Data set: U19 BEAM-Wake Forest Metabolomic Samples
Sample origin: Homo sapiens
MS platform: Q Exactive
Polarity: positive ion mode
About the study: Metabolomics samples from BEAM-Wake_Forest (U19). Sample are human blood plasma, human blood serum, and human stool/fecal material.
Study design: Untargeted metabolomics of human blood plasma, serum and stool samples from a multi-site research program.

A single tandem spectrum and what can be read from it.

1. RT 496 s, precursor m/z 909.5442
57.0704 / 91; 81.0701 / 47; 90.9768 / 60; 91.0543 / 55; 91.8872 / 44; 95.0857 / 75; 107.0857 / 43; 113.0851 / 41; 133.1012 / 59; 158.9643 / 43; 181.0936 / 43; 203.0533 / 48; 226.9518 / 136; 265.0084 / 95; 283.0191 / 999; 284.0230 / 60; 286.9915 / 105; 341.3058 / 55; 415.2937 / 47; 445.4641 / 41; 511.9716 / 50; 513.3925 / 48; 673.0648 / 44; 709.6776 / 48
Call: Tentative composition C47H83NaO13P+. A better scan would help confirm this. (p = 0.73).
Fragment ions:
- m/z 341.3058 C21H41O3+
- m/z 283.0191 C6H13NaO9P+
- m/z 265.0084 C6H11NaO8P+
- m/z 203.0533 C6H12NaO6+
- m/z 133.1012 C10H13+
- m/z 107.0857 C8H11+
- m/z 95.0857 C7H11+
- m/z 91.0543 C7H7+
- m/z 81.0701 C6H9+
- m/z 57.0704 C4H9+
